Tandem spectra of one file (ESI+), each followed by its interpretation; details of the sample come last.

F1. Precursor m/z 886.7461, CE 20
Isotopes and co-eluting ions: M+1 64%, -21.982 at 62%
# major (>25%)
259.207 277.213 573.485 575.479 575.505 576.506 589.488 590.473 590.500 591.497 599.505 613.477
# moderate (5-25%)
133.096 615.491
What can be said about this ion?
Ion formula C55H100NO7+; adduct and structure open. Class: Glycerolipids. This scan alone may not settle the call. Confidence 0.97. RT = 426 s.
Fragment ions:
599.505 C39H67O4+
591.497 C37H67O5+
590.500 C33H68NO7+
575.505 C37H67O4+
573.485 C37H65O4+

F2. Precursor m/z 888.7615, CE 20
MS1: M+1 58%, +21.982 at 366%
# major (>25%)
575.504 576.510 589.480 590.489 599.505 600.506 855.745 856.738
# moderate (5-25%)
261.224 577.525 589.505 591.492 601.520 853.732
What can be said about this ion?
Ion formula probably C55H102NO7+. This scan alone may not settle the call. Confidence 0.84. RT = 421 s.
Fragment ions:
856.738 C54H98NO6+ loss of CH4O
853.732 C55H97O6+ loss of H2O + NH3
601.520 C39H69O4+
599.505 C39H67O4+
590.489 C37H66O5+•
589.505 C34H69O7+
589.480 C37H65O5+
575.504 C37H67O4+

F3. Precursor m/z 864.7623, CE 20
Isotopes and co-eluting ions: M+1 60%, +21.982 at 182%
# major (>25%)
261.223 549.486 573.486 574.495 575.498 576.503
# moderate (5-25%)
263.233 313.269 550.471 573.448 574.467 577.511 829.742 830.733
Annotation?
Ion formula probably C53H102NO7+. This scan alone may not settle the call. Some main peaks are unassigned, so the spectrum may be mixed. RT = 428 s

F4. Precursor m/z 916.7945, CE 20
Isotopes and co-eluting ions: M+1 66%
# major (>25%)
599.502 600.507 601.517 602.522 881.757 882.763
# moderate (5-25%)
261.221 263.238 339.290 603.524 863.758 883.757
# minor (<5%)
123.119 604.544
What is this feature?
Ion formula probably C57H106NO7+. RT = 427 s.
Fragment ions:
883.757 C56H101NO6+•
882.763 C57H102O6+•
881.757 C57H101O6+ loss of H2O + NH3
601.517 C39H69O4+
599.502 C39H67O4+
339.290 C21H39O3+
263.238 C18H31O+
261.221 C18H29O+

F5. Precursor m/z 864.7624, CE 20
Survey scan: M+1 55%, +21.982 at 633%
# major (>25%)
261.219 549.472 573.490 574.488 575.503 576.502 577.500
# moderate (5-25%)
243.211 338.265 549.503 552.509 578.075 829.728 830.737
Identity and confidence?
Ion formula probably C53H102NO7+. This scan alone may not settle the call. Confidence 0.75. RT = 429 s.
Fragment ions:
830.737 C53H98O6+•
829.728 C53H97O6+ loss of H2O + NH3
577.500 C33H69O7+
576.502 C36H66NO4+
575.503 C37H67O4+
549.472 C31H65O7+
243.211 C18H27+

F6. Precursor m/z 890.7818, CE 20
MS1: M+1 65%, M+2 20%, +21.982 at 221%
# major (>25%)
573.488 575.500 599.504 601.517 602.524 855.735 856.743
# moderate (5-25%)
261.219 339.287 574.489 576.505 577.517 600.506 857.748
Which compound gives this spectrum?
Ion formula C55H104NO7+; adduct and structure open. Class: Glycerolipids. Confidence 0.98. RT = 431 s.
Fragment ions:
856.743 C54H98NO6+ loss of CH6O
602.524 C39H70O4+•
601.517 C39H69O4+
577.517 C37H69O4+
575.500 C37H67O4+
573.488 C37H65O4+
339.287 C21H39O3+

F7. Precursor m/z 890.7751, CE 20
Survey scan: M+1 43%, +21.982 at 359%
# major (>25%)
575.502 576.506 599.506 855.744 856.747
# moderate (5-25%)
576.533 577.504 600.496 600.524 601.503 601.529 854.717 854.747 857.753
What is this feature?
C55H104NO7+; most likely C55H100O7 as [M+NH4]+. No structure assigned. Confidence 0.88. RT = 421 s.
Fragment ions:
856.747 C55H100O6+•
855.744 C55H99O6+ loss of H2O + NH3
601.503 C35H69O7+
576.533 C37H70NO3+
575.502 C37H67O4+

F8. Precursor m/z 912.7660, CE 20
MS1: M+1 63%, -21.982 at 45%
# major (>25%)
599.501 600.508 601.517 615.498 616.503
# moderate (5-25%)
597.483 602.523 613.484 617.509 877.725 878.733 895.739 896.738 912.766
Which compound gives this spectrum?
Ion formula probably C57H102NO7+. RT = 431 s.
Fragment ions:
912.766 precursor
896.738 C56H98NO7+ loss of CH4
895.739 C57H99O7+ loss of NH3
877.725 C57H97O6+ loss of H2O + NH3
615.498 C39H67O5+
613.484 C39H65O5+
601.517 C39H69O4+
600.508 C39H68O4+•
599.501 C39H67O4+

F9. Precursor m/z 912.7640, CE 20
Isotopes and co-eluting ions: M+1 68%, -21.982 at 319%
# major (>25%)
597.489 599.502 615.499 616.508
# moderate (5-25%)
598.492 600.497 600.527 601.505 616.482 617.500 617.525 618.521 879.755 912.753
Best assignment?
Ion formula probably C55H103NNaO7+. This ion alone may not settle the call. Confidence 0.89. RT = 427 s.
Fragment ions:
912.753 precursor
616.508 C39H68O5+•
598.492 C37H67NaO4+•
597.489 C37H66NaO4+

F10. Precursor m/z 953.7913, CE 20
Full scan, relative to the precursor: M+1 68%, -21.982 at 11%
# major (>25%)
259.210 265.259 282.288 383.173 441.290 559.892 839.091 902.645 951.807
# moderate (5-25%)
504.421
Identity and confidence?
Ion formula C59H105N2O7+; adduct and structure open. This ion alone may not settle the call. RT = 433 s

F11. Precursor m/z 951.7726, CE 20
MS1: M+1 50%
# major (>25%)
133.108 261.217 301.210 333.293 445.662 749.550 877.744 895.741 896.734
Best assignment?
Ion formula C59H103N2O7+; adduct and structure open. This ion alone may not settle the call. RT = 422 s

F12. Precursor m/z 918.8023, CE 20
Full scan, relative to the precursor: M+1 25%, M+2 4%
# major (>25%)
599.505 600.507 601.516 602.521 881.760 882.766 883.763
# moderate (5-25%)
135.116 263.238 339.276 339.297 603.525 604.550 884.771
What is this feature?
Ion formula C57H106NO7+; adduct and structure open. Class: Glycerolipids. What was isolated is the M+2 isotope of that ion. Confidence 0.97. RT = 429 s

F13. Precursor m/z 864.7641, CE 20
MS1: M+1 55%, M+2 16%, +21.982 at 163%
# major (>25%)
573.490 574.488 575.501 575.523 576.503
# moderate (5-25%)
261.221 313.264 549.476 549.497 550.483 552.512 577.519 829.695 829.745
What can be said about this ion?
Ion formula probably C53H102NO7+. This scan alone may not settle the call. RT = 425 s

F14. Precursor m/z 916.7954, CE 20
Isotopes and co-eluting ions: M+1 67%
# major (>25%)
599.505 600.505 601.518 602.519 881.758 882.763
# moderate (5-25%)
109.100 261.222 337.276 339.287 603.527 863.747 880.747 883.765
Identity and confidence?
Ion formula probably C57H106NO7+. RT = 425 s.
Fragment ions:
882.763 C57H102O6+•
881.758 C57H101O6+ loss of H2O + NH3
863.747 C57H99O5+ loss of 2 H2O + NH3
601.518 C39H69O4+
599.505 C39H67O4+
261.222 C18H29O+

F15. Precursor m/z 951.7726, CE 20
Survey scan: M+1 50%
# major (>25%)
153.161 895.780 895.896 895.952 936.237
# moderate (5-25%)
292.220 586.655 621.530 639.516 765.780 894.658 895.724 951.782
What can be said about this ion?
Ion formula C59H103N2O7+; adduct and structure open. This ion alone may not settle the call. RT = 421 s

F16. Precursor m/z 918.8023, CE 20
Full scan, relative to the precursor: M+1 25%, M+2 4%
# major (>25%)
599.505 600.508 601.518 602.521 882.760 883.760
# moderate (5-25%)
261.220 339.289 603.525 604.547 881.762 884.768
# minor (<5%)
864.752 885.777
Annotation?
Ion formula C57H106NO7+; adduct and structure open. Class: Glycerolipids. What was isolated is the M+2 isotope of that ion. Confidence 0.98. RT = 430 s

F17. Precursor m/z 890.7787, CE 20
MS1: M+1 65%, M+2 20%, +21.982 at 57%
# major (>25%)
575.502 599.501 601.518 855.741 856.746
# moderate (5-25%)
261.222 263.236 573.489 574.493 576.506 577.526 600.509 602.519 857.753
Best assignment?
Ion formula probably C55H104NO7+. RT = 429 s.
Fragment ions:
855.741 C55H99O6+ loss of H2O + NH3
601.518 C39H69O4+
600.509 C39H68O4+•
575.502 C37H67O4+
573.489 C37H65O4+
263.236 C18H31O+
261.222 C18H29O+

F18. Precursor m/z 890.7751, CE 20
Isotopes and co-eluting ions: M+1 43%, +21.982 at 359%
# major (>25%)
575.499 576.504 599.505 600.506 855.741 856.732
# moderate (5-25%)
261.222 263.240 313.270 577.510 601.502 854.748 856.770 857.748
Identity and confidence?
Ion formula C55H104NO7+; adduct and structure open. This scan alone may not settle the call. RT = 421 s

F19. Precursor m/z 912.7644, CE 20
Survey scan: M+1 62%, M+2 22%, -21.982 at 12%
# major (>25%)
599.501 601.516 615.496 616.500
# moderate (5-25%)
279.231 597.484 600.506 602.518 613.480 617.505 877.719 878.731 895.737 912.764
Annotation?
Ion formula probably C57H102NO7+. RT = 433 s.
Fragment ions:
912.764 precursor
895.737 C57H99O7+ loss of NH3
878.731 C57H98O6+•
615.496 C39H67O5+
613.480 C39H65O5+
601.516 C39H69O4+
599.501 C39H67O4+
597.484 C39H65O4+
279.231 C18H31O2+

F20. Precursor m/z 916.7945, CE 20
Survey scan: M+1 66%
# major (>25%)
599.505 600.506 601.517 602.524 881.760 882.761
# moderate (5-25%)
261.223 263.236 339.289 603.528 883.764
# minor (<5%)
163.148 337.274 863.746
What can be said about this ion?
Ion formula probably C57H106NO7+. RT = 427 s.
Fragment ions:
881.760 C57H101O6+ loss of H2O + NH3
602.524 C39H70O4+•
601.517 C39H69O4+
599.505 C39H67O4+
339.289 C21H39O3+
337.274 C21H37O3+
263.236 C18H31O+
261.223 C18H29O+
163.148 C12H19+

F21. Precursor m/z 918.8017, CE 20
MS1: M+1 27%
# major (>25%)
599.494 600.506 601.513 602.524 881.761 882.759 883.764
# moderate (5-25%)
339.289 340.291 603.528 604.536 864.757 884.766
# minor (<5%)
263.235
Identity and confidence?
Ion formula C57H106NO7+; adduct and structure open. Class: Glycerolipids. What was isolated is the M+2 isotope of that ion. Confidence 0.98. RT = 433 s

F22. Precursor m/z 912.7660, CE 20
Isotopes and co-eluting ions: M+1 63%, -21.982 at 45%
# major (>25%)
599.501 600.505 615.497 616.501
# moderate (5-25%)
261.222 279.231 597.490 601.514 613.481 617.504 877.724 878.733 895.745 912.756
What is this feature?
Ion formula probably C57H102NO7+. RT = 431 s.
Fragment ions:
912.756 precursor
877.724 C57H97O6+ loss of H2O + NH3
615.497 C39H67O5+
613.481 C39H65O5+
599.501 C39H67O4+
597.490 C39H65O4+
279.231 C18H31O2+
261.222 C18H29O+

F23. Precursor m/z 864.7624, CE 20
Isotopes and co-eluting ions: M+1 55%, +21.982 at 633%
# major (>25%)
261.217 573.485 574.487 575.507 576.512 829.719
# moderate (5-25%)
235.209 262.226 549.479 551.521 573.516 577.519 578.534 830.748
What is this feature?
Ion formula probably C53H102NO7+. Some main peaks are unassigned, so the spectrum may be mixed. RT = 430 s

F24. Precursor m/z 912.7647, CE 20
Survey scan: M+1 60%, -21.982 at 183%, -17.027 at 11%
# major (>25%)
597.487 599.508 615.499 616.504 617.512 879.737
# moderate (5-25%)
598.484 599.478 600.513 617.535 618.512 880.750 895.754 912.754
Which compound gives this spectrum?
Ion formula C57H102NO7+; adduct and structure open. Class: Glycerolipids. This scan alone may not settle the call. Confidence 0.95. RT = 424 s.
Fragment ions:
617.535 C36H73O7+
617.512 C39H69O5+
615.499 C39H67O5+
600.513 C39H68O4+•
598.484 C38H64NO4+
597.487 C39H65O4+

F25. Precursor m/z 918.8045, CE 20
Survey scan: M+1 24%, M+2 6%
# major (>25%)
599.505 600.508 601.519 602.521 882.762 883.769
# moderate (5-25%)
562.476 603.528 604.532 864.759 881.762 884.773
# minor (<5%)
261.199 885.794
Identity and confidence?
Ion formula probably C57H106NO7+. RT = 431 s

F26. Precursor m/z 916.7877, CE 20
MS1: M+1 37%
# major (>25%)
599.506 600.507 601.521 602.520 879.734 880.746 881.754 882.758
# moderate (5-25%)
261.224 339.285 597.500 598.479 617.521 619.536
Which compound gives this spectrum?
Ion formula C57H106NO7+; adduct and structure open. Class: Glycerolipids. This scan alone may not settle the call. Confidence 0.98. RT = 422 s.
Fragment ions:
881.754 C57H101O6+ loss of H2O + NH3
880.746 C57H100O6+•
601.521 C39H69O4+
599.506 C39H67O4+

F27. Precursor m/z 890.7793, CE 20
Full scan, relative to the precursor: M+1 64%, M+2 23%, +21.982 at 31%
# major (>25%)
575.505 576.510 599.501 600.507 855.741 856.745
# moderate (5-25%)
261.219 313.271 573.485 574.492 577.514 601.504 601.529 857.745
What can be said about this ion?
C55H104NO7+; most likely C55H100O7 as [M+NH4]+. No structure assigned. RT = 428 s

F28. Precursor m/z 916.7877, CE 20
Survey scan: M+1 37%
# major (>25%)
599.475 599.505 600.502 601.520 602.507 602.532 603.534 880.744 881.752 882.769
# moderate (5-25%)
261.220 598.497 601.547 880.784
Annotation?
Ion formula C57H106NO7+; adduct and structure open. Class: Glycerolipids. This scan alone may not settle the call. Confidence 0.98. RT = 423 s.
Fragment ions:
882.769 C57H102O6+•
603.534 C39H71O4+
602.532 C35H72NO6+
601.520 C39H69O4+
600.502 C38H66NO4+
599.505 C39H67O4+
598.497 C39H66O4+•
261.220 C18H29O+

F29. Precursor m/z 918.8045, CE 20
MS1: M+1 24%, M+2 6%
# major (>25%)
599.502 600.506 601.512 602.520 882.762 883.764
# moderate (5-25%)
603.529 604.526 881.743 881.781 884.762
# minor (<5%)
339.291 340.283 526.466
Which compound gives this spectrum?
Ion formula C57H106NO7+; adduct and structure open. What was isolated is the M+2 isotope of that ion. Confidence 0.95. RT = 432 s

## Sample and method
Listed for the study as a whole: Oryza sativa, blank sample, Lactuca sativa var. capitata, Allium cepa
MS platform: Waters Xevo G2 Q-Tof
Sample metadata: organism: Glycine max; cultivar: Tanbaguro; tissue: seed
Data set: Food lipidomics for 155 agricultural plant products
